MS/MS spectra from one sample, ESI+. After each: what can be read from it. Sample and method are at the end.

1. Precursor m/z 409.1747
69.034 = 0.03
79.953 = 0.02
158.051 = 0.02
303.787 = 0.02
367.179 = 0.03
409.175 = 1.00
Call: Best ion formula, uncertain: C21H26N2NaO5+. Another ion of the same compound would help confirm this. Observed at 5.5 min.

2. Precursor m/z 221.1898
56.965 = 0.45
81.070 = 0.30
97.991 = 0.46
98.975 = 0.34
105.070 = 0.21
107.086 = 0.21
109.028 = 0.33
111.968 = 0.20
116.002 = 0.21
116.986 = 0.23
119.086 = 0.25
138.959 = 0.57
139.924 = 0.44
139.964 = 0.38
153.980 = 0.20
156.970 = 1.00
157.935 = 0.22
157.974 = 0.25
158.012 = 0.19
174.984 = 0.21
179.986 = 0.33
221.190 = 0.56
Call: Best ion formula, uncertain: C15H25O+. Some main peaks are unassigned, so the spectrum may be mixed. Observed at 5.5 min.

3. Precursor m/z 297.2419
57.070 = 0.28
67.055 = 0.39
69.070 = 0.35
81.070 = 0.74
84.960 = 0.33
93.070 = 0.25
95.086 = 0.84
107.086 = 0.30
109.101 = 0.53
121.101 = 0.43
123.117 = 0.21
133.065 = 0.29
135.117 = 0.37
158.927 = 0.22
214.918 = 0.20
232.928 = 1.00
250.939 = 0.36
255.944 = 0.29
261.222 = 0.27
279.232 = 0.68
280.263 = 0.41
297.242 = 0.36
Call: Composition C18H33O3+; not identified further. Observed at 5.5 min.
Assigned peaks: 297.242 = precursor; 279.232 = C18H31O2+; 261.222 = C18H29O+; 135.117 = C10H15+; 133.065 = C9H9O+; 123.117 = C9H15+; 121.101 = C9H13+; 109.101 = C8H13+; 107.086 = C8H11+; 95.086 = C7H11+; 93.070 = C7H9+; 81.070 = C6H9+; 69.070 = C5H9+; 67.055 = C5H7+; 57.070 = C4H9+

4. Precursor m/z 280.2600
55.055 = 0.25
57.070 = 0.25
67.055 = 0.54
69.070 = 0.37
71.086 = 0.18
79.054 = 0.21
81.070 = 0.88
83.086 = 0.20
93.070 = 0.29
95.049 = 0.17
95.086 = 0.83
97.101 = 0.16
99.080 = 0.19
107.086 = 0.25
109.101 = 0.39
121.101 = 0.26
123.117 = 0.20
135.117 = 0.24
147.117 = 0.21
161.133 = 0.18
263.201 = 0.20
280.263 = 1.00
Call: Low-mass fragments fit 79.054 C6H7+, 71.086 C5H11+, 69.070 C5H9+, 67.055 C5H7+, 57.070 C4H9+, 55.055 C4H7+. Observed at 5.5 min.

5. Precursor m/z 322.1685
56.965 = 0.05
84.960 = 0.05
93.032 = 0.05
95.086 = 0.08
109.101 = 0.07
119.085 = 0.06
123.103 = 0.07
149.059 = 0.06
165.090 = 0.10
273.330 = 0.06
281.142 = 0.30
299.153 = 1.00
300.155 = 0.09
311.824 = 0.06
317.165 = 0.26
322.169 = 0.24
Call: Low-mass fragments fit 119.085 C9H11+, 109.101 C8H13+, 95.086 C7H11+. Observed at 5.5 min.

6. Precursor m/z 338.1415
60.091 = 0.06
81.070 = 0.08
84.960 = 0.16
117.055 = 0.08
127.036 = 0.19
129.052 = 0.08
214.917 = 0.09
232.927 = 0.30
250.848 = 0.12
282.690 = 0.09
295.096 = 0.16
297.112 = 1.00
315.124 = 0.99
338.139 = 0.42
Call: Low-mass fragments fit 117.055 C5H9O3+, 81.070 C6H9+. Observed at 5.5 min.

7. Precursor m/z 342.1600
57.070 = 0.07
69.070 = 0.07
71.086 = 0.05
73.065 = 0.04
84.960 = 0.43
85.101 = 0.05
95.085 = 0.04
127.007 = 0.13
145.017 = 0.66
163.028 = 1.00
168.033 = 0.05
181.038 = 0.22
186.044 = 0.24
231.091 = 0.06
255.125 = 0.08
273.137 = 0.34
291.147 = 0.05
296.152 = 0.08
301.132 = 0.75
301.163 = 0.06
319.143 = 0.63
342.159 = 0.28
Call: Reads as metal adduct ion. Observed at 5.5 min.

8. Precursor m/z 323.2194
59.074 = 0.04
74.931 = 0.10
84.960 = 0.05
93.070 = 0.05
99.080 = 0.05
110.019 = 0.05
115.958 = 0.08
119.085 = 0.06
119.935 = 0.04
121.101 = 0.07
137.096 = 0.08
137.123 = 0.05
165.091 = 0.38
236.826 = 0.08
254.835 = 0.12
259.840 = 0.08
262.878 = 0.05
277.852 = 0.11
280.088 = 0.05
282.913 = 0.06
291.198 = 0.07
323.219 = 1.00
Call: Low-mass fragments fit 119.085 C9H11+, 93.070 C7H9+. Observed at 5.5 min.

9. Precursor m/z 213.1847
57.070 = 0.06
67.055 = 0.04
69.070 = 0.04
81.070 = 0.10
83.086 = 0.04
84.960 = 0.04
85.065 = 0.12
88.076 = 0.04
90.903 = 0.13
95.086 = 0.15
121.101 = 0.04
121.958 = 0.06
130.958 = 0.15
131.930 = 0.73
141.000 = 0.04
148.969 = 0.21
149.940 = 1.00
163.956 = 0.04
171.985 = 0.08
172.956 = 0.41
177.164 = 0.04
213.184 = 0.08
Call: Reads as inorganic or metal-containing ion. Observed at 5.6 min.

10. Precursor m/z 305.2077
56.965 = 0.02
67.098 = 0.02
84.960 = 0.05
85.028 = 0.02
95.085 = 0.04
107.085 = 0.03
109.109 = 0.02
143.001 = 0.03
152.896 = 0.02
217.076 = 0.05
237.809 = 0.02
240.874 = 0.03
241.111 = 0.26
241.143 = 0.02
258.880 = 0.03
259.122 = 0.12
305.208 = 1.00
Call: Best ion formula, uncertain: C17H30NaO3+. Another ion of the same compound would help confirm this. Observed at 5.6 min.

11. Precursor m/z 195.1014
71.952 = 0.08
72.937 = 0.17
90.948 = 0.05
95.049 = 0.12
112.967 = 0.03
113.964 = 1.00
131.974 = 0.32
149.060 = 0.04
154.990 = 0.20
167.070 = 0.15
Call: Ion C11H15O3+, likely [M+H]+ of C11H14O3; structure open. Some main peaks are unassigned, so the spectrum may be mixed. Observed at 5.6 min.

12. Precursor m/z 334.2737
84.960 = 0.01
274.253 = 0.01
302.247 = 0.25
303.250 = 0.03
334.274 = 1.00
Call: Ion C21H36NO2+, likely [M+H]+ of C21H35NO2; structure open. Observed at 5.6 min.
Assigned peaks: 334.274 = precursor; 302.247 = C20H32NO+; 274.253 = C19H32N+

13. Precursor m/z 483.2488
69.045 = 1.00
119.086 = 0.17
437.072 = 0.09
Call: Tentative formulas, best first: C27H35N2O6+ (score 0.52, explains 74%). The first would be C27H34N2O6 as [M+H]+. If C27H35N2O6+: assigned ions: 119.086 C9H11+, 69.045 C3H5N2+. Observed at 5.6 min.

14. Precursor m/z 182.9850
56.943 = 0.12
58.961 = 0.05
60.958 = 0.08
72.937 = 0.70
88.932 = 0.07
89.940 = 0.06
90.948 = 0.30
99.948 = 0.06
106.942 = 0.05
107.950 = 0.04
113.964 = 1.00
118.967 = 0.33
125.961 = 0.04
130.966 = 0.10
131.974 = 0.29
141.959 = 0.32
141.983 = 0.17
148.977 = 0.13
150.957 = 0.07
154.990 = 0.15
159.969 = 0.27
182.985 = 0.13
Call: Reads as inorganic or metal-containing ion. Observed at 5.6 min.

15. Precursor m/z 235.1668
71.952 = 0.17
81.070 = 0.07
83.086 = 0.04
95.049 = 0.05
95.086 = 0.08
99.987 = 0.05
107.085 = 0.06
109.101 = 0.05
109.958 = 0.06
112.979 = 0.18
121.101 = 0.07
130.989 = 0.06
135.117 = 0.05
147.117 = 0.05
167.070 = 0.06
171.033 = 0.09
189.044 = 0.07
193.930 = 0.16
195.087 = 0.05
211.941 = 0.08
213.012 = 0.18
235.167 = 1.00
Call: Low-mass fragments fit 109.101 C8H13+, 95.086 C7H11+, 83.086 C6H11+, 81.070 C6H9+. Observed at 5.6 min.

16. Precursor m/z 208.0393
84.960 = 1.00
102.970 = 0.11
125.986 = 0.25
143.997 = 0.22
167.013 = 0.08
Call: Likely calcium adduct ion: CaC7H10N3O2+. Observed at 5.6 min.

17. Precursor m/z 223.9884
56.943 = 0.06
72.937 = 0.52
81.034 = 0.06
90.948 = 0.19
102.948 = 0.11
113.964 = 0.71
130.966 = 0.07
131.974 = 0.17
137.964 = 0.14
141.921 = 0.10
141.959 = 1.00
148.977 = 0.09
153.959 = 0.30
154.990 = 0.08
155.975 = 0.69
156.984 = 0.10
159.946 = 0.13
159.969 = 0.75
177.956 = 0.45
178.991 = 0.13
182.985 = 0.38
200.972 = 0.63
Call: Reads as inorganic or metal-containing ion. Observed at 5.7 min.

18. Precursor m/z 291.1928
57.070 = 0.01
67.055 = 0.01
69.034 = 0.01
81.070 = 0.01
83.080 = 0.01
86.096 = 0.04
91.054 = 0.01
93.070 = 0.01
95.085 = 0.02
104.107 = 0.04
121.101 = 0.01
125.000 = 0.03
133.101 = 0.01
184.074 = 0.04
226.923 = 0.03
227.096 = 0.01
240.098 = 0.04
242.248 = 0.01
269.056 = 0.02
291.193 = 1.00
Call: Low-mass fragments fit 121.101 C9H13+, 104.107 C5H14NO+, 95.085 C7H11+, 93.070 C7H9+, 91.054 C7H7+, 86.096 C5H12N+, 81.070 C6H9+, 69.034 C4H5O+, 67.055 C5H7+, 57.070 C4H9+. Observed at 5.7 min.

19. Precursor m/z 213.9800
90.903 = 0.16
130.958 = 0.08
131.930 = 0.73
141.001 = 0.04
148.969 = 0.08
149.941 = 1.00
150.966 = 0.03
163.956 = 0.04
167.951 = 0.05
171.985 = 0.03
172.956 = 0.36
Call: Reads as inorganic or metal-containing ion. Observed at 5.7 min.

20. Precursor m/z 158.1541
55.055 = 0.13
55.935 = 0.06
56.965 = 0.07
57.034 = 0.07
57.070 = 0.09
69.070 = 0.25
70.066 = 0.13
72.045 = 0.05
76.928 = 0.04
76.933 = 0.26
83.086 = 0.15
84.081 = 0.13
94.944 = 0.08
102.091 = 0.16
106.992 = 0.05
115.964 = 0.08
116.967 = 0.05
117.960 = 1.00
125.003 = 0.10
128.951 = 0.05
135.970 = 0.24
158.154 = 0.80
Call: Ion C9H20NO+, likely [M+H]+ of C9H19NO; structure open. Observed at 5.7 min.

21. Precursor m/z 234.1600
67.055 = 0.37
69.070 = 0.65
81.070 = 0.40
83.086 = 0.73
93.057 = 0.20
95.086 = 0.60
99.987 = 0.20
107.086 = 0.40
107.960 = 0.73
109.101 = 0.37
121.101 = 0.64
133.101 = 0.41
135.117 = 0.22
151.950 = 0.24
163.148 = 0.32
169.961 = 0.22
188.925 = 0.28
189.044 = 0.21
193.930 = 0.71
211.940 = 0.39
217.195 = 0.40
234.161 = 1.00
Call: Low-mass fragments fit 163.148 C12H19+, 135.117 C10H15+, 133.101 C10H13+, 121.101 C9H13+, 109.101 C8H13+, 107.086 C8H11+, 95.086 C7H11+, 83.086 C6H11+, 81.070 C6H9+, 69.070 C5H9+, 67.055 C5H7+. Observed at 5.7 min.

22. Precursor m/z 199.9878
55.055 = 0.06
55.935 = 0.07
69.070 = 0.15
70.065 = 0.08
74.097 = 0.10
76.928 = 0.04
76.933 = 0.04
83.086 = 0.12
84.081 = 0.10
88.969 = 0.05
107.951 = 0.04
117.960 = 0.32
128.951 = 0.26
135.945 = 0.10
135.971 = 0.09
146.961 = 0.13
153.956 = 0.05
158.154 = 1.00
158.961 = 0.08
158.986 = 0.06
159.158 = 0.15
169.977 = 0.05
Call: Reads as inorganic or metal-containing ion. Observed at 5.7 min.

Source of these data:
Source: Mus musculus
Acquired on: Q Exactive
Preparation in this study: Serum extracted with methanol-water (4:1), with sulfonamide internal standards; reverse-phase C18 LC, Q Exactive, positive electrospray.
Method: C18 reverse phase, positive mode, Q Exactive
Strain: C57BL/6N
Extract: methanol-water (4:1)
Treatment: control (no sleep deprivation)
Material: serum
Health: healthy
Data set: ONR Primary - plasma
